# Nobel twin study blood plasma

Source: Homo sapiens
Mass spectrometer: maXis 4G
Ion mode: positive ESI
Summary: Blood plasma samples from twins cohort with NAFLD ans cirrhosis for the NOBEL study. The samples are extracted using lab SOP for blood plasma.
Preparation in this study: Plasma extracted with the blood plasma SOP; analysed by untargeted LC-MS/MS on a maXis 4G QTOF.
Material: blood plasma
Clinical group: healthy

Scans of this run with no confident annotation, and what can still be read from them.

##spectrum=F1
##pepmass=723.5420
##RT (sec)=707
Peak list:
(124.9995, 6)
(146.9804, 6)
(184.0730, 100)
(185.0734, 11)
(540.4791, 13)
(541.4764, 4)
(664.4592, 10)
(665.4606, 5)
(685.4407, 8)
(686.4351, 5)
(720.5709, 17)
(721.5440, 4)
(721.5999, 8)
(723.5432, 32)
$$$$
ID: Tentative composition C39H77N2NaO6P+. Confidence 0.75.

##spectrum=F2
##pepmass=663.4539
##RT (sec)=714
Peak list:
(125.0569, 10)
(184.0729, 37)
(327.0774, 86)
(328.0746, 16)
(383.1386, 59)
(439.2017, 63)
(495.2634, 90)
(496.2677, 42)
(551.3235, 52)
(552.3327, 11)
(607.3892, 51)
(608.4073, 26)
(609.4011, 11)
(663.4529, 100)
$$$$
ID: Neutral losses: C4H8 to 607.3892.

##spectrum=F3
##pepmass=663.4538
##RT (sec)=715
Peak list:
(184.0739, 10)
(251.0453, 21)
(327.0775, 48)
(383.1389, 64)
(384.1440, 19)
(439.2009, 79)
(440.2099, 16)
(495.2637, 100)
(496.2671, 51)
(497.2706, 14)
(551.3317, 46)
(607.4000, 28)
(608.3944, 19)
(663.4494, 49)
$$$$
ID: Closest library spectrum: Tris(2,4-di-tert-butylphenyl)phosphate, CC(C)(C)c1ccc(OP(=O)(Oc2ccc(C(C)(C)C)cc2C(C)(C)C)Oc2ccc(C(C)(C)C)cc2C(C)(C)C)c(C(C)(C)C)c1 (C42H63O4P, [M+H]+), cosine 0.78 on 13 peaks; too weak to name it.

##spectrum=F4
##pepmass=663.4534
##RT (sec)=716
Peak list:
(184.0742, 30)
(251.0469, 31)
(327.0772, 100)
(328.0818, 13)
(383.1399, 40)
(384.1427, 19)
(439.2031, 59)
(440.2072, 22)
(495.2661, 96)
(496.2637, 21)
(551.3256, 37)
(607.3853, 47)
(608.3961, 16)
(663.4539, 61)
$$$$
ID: Tentatively Tris(2,4-di-tert-butylphenyl)phosphate, CC(C)(C)c1ccc(OP(=O)(Oc2ccc(C(C)(C)C)cc2C(C)(C)C)Oc2ccc(C(C)(C)C)cc2C(C)(C)C)c(C(C)(C)C)c1 (C42H63O4P, [M+H]+).

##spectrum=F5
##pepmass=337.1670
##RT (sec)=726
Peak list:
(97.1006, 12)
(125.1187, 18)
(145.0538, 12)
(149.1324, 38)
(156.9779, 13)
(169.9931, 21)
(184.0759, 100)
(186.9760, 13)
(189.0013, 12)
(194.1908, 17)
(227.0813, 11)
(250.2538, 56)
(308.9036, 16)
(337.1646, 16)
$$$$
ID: Small ions: 149.1324 C11H17+, 97.1006 C7H13+.

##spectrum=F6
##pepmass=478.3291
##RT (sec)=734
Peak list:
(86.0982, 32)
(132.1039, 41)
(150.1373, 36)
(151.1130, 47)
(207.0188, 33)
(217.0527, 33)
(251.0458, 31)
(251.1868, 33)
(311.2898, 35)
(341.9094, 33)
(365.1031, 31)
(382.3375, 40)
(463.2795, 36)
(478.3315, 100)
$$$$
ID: Tentative composition C24H49NO6P+. A better scan would help confirm this.

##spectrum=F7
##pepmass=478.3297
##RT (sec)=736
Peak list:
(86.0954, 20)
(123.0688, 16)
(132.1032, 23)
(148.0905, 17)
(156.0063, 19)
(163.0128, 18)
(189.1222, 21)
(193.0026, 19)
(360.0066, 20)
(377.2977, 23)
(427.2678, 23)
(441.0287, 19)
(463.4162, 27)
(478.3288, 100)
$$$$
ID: Tentative composition C24H49NO6P+. A better scan would help confirm this.

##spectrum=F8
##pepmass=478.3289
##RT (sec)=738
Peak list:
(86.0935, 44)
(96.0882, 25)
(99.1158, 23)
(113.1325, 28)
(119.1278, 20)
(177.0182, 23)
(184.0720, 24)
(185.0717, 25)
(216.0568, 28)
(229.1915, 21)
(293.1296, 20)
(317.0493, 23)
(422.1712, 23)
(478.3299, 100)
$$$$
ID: Tentative composition C24H49NO6P+.

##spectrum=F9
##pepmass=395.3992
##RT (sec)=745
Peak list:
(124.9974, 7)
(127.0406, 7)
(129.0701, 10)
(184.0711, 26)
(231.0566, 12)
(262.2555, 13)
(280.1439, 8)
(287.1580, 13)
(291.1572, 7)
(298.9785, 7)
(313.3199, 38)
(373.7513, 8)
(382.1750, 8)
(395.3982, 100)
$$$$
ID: Not annotated.

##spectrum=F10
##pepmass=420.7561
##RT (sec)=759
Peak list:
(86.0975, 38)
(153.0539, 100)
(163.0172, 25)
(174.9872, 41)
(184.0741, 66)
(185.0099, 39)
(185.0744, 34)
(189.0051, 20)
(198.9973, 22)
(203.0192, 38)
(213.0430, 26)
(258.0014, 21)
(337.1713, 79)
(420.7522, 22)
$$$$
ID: Small ions: 153.0539 C8H9O3+.

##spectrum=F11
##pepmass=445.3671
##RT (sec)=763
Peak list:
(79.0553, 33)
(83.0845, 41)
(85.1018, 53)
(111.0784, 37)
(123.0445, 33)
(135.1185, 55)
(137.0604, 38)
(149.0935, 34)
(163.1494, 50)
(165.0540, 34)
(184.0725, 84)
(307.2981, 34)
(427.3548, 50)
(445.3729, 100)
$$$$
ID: Neutral losses: H2O to 427.3548.

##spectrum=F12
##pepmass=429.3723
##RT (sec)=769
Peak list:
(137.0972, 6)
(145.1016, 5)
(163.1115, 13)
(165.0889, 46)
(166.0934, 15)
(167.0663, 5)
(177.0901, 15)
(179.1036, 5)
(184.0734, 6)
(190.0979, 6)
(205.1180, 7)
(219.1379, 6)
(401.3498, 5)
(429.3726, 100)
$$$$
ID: The ion is C29H49O2+.

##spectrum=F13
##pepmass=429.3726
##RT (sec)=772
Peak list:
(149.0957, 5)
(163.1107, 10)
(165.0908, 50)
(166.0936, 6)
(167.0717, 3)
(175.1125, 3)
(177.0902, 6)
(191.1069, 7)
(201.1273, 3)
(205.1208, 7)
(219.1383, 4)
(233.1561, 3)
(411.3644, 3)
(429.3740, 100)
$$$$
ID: Tentative formulas, best first: C29H49O2+ (score 0.93, explains 41%). Under C29H49O2+: assigned ions: 205.1208 C13H17O2+, 201.1273 C14H17O+, 191.1069 C12H15O2+, 177.0902 C11H13O2+, 165.0908 C10H13O2+, 163.1107 C11H15O+, 149.0957 C10H13O+.

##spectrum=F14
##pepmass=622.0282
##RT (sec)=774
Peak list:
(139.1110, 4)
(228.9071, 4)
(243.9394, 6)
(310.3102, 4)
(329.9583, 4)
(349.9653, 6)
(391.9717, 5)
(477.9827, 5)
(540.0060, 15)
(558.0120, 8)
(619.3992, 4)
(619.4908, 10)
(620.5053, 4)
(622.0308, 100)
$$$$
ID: Neutral losses: CH2O2 + H2O to 558.0120. Small ions: 139.1110 C9H15O+.

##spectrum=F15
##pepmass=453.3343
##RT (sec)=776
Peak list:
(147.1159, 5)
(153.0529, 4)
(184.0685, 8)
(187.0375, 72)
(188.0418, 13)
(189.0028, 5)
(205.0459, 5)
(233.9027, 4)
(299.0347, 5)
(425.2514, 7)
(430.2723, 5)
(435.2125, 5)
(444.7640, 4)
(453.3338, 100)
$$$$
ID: Tentative composition C28H46NaO3+. Another ion of the same compound would help confirm this.

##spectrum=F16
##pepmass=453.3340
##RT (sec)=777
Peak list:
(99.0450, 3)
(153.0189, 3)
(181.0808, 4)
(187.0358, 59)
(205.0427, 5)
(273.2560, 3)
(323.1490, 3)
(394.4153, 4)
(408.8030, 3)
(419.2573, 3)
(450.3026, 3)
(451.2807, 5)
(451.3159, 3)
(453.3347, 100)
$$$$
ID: Tentative composition C28H46NaO3+. Another ion of the same compound would help confirm this. Confidence 0.76.
Peaks:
  m/z 453.3347 precursor
  m/z 273.2560 C20H33+ (loss of C8H13NaO3)
  m/z 187.0358 C9H8NaO3+

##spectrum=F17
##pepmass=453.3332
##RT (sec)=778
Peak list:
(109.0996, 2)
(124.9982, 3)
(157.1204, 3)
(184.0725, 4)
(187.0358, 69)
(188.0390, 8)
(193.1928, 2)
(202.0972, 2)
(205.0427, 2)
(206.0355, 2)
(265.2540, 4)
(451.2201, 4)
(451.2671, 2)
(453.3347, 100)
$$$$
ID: Tentative composition C28H46NaO3+. Another ion of the same compound would help confirm this. Confidence 0.84.
Peaks:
  m/z 453.3347 precursor
  m/z 187.0358 C9H8NaO3+

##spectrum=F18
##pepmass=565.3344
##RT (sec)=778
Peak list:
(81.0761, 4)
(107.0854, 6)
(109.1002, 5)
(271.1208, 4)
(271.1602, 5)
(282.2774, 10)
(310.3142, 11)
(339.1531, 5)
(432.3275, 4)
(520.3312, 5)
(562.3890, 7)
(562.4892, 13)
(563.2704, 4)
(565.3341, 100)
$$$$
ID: Small ions: 107.0854 C8H11+.

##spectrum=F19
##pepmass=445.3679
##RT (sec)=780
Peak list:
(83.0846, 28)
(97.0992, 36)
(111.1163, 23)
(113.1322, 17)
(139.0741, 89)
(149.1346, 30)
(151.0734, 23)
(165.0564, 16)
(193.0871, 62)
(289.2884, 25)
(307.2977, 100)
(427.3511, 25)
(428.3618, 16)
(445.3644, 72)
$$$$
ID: Tentative composition C29H49O3+. Confidence 0.55.
Peaks:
  m/z 445.3644 precursor
  m/z 428.3618 C29H48O2+•
  m/z 307.2977 C21H39O+ (loss of C8H10O2)
  m/z 289.2884 C21H37+ (loss of C8H12O3)
  m/z 139.0741 C8H11O2+
  m/z 113.1322 C8H17+
  m/z 111.1163 C8H15+
  m/z 83.0846 C6H11+

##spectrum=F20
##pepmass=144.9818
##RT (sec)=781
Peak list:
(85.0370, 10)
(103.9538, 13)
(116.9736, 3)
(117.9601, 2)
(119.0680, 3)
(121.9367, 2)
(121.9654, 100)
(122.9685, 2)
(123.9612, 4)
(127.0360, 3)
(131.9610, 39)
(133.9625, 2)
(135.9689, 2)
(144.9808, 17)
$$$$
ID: Likely inorganic or metal-containing ion. Confidence 0.80.

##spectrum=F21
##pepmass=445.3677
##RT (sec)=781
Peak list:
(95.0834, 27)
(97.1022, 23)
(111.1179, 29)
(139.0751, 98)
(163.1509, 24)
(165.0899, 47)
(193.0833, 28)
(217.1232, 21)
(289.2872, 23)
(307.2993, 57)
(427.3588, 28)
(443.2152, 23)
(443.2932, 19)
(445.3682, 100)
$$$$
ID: Tentative composition C29H49O3+.

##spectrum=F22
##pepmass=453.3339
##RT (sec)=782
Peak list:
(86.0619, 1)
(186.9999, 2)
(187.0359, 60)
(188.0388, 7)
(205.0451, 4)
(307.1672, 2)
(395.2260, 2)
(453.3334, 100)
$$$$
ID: Tentative composition C28H46NaO3+. Another ion of the same compound would help confirm this. Confidence 0.73.
Peaks:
  m/z 453.3334 precursor
  m/z 187.0359 C9H8NaO3+

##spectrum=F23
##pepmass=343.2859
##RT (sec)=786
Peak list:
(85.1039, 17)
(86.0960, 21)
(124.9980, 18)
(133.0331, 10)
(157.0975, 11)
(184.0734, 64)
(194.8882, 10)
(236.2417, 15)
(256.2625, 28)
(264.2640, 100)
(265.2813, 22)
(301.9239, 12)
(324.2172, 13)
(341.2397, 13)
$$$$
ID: Small ions: 86.0960 C5H12N+.

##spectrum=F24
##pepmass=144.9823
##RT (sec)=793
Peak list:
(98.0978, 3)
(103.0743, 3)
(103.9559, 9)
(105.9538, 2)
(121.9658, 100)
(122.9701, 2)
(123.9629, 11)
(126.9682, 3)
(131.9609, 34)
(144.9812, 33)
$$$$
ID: Tentative composition C5H2N2NaS+. A better scan would help confirm this. Much of the strong signal is not assigned to this ion.

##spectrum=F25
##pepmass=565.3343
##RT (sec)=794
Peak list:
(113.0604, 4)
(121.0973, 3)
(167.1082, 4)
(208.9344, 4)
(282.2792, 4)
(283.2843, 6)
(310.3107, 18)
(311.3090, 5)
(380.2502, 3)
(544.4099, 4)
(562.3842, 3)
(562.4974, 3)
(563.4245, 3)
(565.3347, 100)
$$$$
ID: Small ions: 121.0973 C4H13N2O2+.

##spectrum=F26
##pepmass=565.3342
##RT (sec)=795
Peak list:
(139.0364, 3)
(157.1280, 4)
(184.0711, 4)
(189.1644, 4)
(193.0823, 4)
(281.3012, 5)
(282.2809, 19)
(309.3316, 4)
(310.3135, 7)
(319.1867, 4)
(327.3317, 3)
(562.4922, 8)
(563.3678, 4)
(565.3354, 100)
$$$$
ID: Tentative composition C29H50NaO9+. This spectrum alone may not be enough to confirm it.

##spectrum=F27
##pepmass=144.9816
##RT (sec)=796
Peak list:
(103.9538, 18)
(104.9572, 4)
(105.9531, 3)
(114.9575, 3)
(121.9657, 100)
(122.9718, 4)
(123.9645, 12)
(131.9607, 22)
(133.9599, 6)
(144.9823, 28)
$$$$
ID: Likely inorganic or metal-containing ion. Confidence 0.80.

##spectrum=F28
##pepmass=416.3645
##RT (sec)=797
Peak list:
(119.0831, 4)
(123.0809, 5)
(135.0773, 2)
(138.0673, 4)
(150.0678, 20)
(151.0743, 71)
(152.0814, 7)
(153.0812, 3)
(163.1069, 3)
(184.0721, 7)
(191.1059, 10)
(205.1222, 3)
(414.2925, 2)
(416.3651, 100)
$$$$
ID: Small ions: 152.0814 C7H10N3O+. Tentative formulas, best first: C24H51NO2P+ (score 0.23, explains 44%).

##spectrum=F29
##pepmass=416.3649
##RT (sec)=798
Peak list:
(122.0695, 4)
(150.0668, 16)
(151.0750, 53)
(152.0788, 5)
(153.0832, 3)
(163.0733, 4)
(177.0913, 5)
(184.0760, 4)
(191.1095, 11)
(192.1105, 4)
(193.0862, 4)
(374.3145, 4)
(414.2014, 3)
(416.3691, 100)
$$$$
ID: Small ions: 151.0750 C9H11O2+.
